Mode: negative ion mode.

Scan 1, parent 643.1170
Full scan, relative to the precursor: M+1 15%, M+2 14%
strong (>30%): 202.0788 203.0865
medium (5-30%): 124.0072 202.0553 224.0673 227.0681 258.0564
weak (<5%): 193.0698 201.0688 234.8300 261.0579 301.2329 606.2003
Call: No confident formula. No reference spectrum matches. Retention time: 244 s. CE 30.

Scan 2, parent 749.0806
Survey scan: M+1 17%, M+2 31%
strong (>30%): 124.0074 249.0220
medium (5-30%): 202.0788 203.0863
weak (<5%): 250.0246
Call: Ranked ion formulas (unconfirmed): C18H31N4O24P2- (100% of fragment height). The first would be C18H32N4O24P2 as [M-H]-. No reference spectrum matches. Retention time: 242 s. CE 30.

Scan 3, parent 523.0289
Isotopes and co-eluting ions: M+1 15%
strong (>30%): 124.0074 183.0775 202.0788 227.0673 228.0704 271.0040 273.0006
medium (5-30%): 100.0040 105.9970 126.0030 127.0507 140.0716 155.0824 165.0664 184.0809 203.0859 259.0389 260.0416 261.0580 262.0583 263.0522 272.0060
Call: No confident formula. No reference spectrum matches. Retention time: 243 s. CE 30.

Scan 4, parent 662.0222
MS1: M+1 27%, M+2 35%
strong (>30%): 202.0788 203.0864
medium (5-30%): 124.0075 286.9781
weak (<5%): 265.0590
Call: Ranked ion formulas (unconfirmed): C24H21ClNO17S- (100% of fragment height). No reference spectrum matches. Retention time: 244 s. CE 30.

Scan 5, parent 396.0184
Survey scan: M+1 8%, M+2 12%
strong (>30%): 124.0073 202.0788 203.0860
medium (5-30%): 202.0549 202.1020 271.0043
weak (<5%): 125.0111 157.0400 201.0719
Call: Ranked ion formulas (unconfirmed): C11H16N3O7P2S- (87% of fragment height). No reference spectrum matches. Retention time: 242 s. CE 30.

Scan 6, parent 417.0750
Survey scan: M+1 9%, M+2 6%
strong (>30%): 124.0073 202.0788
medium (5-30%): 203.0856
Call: Ranked ion formulas (unconfirmed): C19H17N2O7S- (95% of fragment height). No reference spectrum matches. Retention time: 242 s. CE 30.

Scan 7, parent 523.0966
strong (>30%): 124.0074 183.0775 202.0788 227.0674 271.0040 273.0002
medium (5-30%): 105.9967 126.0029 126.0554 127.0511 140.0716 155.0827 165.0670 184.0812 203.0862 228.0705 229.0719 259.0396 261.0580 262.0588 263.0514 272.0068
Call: No confident formula. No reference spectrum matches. The spectrum may be mixed. Retention time: 243 s. CE 30.

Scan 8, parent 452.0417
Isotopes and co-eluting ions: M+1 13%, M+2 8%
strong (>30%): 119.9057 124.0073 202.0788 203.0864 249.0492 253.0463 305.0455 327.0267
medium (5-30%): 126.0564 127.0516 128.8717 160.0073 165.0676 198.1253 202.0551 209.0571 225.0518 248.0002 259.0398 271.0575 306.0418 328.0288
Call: No confident formula. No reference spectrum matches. Retention time: 241 s. CE 30.

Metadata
Instrument: Thermo Orbitrap Exploris 120
Preparation in this study: Cells scraped in cold 80% methanol, sonicated, dried under nitrogen, reconstituted; HILIC (BEH Amide) negative-mode Orbitrap Exploris 120, m/z 70-1050, MS2 HCD; pooled QC injected every 10 runs.
This injection: run type: pooled QC; chromatography: HILIC; ACQUITY UPLC BEH Amide (150 x 2.1 mm, 1.7 μm); material: Tumor cells
Study: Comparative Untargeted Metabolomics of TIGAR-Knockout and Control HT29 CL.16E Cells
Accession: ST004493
